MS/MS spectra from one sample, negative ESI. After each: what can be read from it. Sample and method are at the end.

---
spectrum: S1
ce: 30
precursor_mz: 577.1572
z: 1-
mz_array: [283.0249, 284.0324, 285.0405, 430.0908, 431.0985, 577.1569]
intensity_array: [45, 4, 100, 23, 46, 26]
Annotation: [M-H]- of C27H30O14; probably Kaempferitrin, CC1OC(Oc2cc(O)c3c(=O)c(OC4OC(C)C(O)C(O)C4O)c(-c4ccc(O)cc4)oc3c2)C(O)C(O)C1O or a near isomer. It comes off at 307 s.

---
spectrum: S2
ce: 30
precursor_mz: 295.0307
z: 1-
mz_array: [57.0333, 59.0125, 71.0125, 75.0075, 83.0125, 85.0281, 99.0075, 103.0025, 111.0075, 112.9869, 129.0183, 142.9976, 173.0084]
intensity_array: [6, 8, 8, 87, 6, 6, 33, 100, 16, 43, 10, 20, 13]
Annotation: C9H11O11-; most likely C9H12O11 as [M-H]-. No structure assigned. (p = 0.82). It comes off at 308 s.
Assigned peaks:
- m/z 173.0084 C6H5O6- loss of C3H6O5
- m/z 142.9976 C5H3O5- loss of C4H8O6
- m/z 129.0183 C5H5O4- loss of C4H6O7
- m/z 112.9869 C4HO4- loss of C5H10O7
- m/z 111.0075 C5H3O3- loss of C4H8O8
- m/z 103.0025 C3H3O4- loss of C6H8O7
- m/z 99.0075 C4H3O3- loss of C5H8O8
- m/z 85.0281 C4H5O2-
- m/z 83.0125 C4H3O2-
- m/z 75.0075 C2H3O3-
- m/z 71.0125 C3H3O2-
- m/z 59.0125 C2H3O2-
- m/z 57.0333 C3H5O-

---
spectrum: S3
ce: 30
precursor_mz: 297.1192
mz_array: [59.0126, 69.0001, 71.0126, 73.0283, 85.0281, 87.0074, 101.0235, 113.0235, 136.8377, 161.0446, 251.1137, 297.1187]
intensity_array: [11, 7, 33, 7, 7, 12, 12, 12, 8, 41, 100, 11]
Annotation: Ion formula C11H21O9-; adduct and structure open. (p = 1.00). It comes off at 309 s.
Assigned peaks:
- m/z 297.1187 precursor
- m/z 161.0446 C6H9O5- loss of C5H12O4
- m/z 113.0235 C5H5O3- loss of C6H16O6
- m/z 101.0235 C4H5O3- loss of C7H16O6
- m/z 87.0074 C3H3O3-
- m/z 85.0281 C4H5O2-
- m/z 73.0283 C3H5O2-
- m/z 71.0126 C3H3O2-
- m/z 59.0126 C2H3O2-

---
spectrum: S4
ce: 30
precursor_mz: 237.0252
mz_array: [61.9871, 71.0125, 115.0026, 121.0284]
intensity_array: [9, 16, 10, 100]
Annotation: Ion formula C7H9O9-; adduct and structure open. This ion alone may not settle the call. The spectrum may be mixed. It comes off at 303 s.

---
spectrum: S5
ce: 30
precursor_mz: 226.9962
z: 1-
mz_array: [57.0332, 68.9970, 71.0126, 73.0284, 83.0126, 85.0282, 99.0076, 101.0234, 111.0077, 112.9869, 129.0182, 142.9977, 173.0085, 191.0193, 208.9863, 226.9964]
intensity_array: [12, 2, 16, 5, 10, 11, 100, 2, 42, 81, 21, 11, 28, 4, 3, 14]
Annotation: C6H8ClO7-; most likely C6H9ClO7 as [M-H]-. No structure assigned. (p = 0.81). It comes off at 304 s.
Candidates, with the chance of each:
- O=C1OC(C(O)CO)C2(O)OC12O as [M+Cl]-: 8%
- 5-[(1S)-1,2-dihydroxyethyl]-4-hydroperoxyoxolane-2,3-dione, O=C1OC(C(O)CO)C(OO)C1=O as [M+Cl]-: 7%
- 5-[(1S)-1,2-dihydroxyethyl]-3,3-dihydroxyoxolane-2,4-dione, O=C1OC(C(O)CO)C(=O)C1(O)O as [M+Cl]-: 6%
- O=C(O)C(O)C(O)C(Cl)C(O)C(=O)O as [M-H]- (in silico): 4%
- not listed: 75%
Assigned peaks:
- m/z 226.9964 precursor
- m/z 191.0193 C6H7O7- loss of HCl
- m/z 173.0085 C6H5O6- loss of H3ClO
- m/z 142.9977 C5H3O5- loss of CH5ClO2
- m/z 129.0182 C5H5O4- loss of CH3ClO3
- m/z 112.9869 C4HO4- loss of C2H7ClO3
- m/z 111.0077 C5H3O3- loss of CH5ClO4
- m/z 99.0076 C4H3O3- loss of C2H5ClO4
- m/z 85.0282 C4H5O2- loss of C2H3ClO5
- m/z 83.0126 C4H3O2- loss of C2H5ClO5
- m/z 73.0284 C3H5O2- loss of C3H3ClO5
- m/z 71.0126 C3H3O2- loss of C3H5ClO5
- m/z 57.0332 C3H5O- loss of C3H3ClO6

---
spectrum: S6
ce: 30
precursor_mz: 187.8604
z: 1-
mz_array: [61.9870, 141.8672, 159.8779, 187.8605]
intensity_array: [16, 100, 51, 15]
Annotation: Reads as inorganic or metal-containing ion. (p = 0.80). It comes off at 313 s.

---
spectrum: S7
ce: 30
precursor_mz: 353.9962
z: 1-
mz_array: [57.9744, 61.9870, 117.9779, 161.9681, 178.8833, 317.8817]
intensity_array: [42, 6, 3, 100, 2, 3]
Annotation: Reads as inorganic or metal-containing ion. A better scan would help confirm this. (p = 0.78). It comes off at 303 s.

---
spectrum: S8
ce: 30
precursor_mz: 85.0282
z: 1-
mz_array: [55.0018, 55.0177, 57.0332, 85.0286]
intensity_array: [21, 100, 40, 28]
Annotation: C4H5O2-; most likely C4H6O2 as [M-H]-. No structure assigned. (p = 0.85). It comes off at 305 s.
Candidates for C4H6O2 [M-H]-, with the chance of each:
- Cyclopropane carboxylic acid, O=C(O)C1CC1: 7%
- 3-methyl-2H-oxet-4-ol, CC1=C(O)OC1: 5%
- not listed: 88%
Assigned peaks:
- m/z 85.0286 precursor
- m/z 57.0332 C3H5O- loss of CO
- m/z 55.0177 C3H3O- loss of CH2O

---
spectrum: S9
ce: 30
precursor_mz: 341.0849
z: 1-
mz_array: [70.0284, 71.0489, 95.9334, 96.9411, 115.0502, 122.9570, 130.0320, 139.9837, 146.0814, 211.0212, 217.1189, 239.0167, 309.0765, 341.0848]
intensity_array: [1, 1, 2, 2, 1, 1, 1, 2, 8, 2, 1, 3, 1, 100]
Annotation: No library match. Candidate ion formulas, none certain: C11H21N2O6S2- (85% of fragment height). Small ions: 146.0814 C6H12NO3-, 70.0284 C3H4NO-. It comes off at 312 s.

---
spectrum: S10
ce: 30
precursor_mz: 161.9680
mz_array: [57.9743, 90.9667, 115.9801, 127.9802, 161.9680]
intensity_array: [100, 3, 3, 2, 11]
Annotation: Reads as inorganic or metal-containing ion. (p = 0.80). It comes off at 303 s.

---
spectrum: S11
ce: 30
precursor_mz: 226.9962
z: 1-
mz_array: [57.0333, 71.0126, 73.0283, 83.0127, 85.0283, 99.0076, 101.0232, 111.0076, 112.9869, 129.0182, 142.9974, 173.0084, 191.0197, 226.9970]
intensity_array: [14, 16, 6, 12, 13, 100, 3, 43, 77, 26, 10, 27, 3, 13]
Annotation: C6H8ClO7-; most likely C6H9ClO7 as [M-H]-. No structure assigned. (p = 0.81). It comes off at 307 s.
Candidates, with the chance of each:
- O=C1OC(C(O)CO)C2(O)OC12O as [M+Cl]-: 8%
- 5-[(1S)-1,2-dihydroxyethyl]-4-hydroperoxyoxolane-2,3-dione, O=C1OC(C(O)CO)C(OO)C1=O as [M+Cl]-: 7%
- 5-[(1S)-1,2-dihydroxyethyl]-3,3-dihydroxyoxolane-2,4-dione, O=C1OC(C(O)CO)C(=O)C1(O)O as [M+Cl]-: 6%
- O=C(O)C(O)C(O)C(Cl)C(O)C(=O)O as [M-H]- (in silico): 4%
- not listed: 75%
Assigned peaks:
- m/z 226.9970 precursor
- m/z 173.0084 C6H5O6- loss of H3ClO
- m/z 142.9974 C5H3O5- loss of CH5ClO2
- m/z 129.0182 C5H5O4- loss of CH3ClO3
- m/z 112.9869 C4HO4- loss of C2H7ClO3
- m/z 111.0076 C5H3O3- loss of CH5ClO4
- m/z 99.0076 C4H3O3- loss of C2H5ClO4
- m/z 85.0283 C4H5O2- loss of C2H3ClO5
- m/z 83.0127 C4H3O2- loss of C2H5ClO5
- m/z 73.0283 C3H5O2- loss of C3H3ClO5
- m/z 71.0126 C3H3O2- loss of C3H5ClO5
- m/z 57.0333 C3H5O- loss of C3H3ClO6

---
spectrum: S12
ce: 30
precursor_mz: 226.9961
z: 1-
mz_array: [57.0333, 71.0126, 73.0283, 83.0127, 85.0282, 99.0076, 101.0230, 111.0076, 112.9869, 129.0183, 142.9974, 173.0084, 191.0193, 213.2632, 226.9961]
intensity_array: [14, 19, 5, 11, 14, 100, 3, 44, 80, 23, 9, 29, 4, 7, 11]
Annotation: C6H8ClO7-; most likely C6H9ClO7 as [M-H]-. No structure assigned. (p = 0.81). It comes off at 310 s.
Candidates, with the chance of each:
- O=C1OC(C(O)CO)C2(O)OC12O as [M+Cl]-: 8%
- 5-[(1S)-1,2-dihydroxyethyl]-4-hydroperoxyoxolane-2,3-dione, O=C1OC(C(O)CO)C(OO)C1=O as [M+Cl]-: 7%
- 5-[(1S)-1,2-dihydroxyethyl]-3,3-dihydroxyoxolane-2,4-dione, O=C1OC(C(O)CO)C(=O)C1(O)O as [M+Cl]-: 6%
- O=C(O)C(O)C(O)C(Cl)C(O)C(=O)O as [M-H]- (in silico): 4%
- not listed: 75%
Assigned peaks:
- m/z 226.9961 precursor
- m/z 173.0084 C6H5O6- loss of H3ClO
- m/z 142.9974 C5H3O5- loss of CH5ClO2
- m/z 129.0183 C5H5O4- loss of CH3ClO3
- m/z 112.9869 C4HO4- loss of C2H7ClO3
- m/z 111.0076 C5H3O3- loss of CH5ClO4
- m/z 99.0076 C4H3O3- loss of C2H5ClO4
- m/z 85.0282 C4H5O2- loss of C2H3ClO5
- m/z 83.0127 C4H3O2- loss of C2H5ClO5
- m/z 73.0283 C3H5O2- loss of C3H3ClO5
- m/z 71.0126 C3H3O2- loss of C3H5ClO5
- m/z 57.0333 C3H5O- loss of C3H3ClO6

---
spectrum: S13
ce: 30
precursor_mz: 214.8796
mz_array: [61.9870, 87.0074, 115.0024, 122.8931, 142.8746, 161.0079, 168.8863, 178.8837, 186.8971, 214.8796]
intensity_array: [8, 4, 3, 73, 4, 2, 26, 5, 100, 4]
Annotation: Reads as inorganic or metal-containing ion. (p = 0.80). It comes off at 311 s.

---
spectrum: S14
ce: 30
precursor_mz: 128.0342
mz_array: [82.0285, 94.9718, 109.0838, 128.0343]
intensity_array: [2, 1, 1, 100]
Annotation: Best ion formula, uncertain: C5H6NO3-. A better scan would help confirm this. It comes off at 312 s.

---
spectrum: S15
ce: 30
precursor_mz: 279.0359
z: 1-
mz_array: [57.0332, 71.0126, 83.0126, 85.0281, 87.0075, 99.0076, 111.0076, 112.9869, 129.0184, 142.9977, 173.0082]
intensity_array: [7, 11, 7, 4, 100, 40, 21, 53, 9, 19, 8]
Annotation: Best ion formula, uncertain: C9H11O10-. This ion alone may not settle the call. (p = 0.88). It comes off at 306 s.
Assigned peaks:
- m/z 173.0082 C6H5O6- loss of C3H6O4
- m/z 142.9977 C5H3O5- loss of C4H8O5
- m/z 129.0184 C5H5O4- loss of C4H6O6
- m/z 112.9869 C4HO4- loss of C5H10O6
- m/z 111.0076 C5H3O3- loss of C4H8O7
- m/z 99.0076 C4H3O3- loss of C5H8O7
- m/z 87.0075 C3H3O3- loss of C6H8O7
- m/z 85.0281 C4H5O2- loss of C5H6O8
- m/z 83.0126 C4H3O2- loss of C5H8O8
- m/z 71.0126 C3H3O2-
- m/z 57.0332 C3H5O-

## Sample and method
Organism: Arabidopsis thaliana
Mass spectrometer: Thermo Q Exactive HF hybrid Orbitrap
Material: plant tissue
Method: HILIC amide, negative mode
Data set: Arabidopsis Nit1 knockout metabolomics
Accession: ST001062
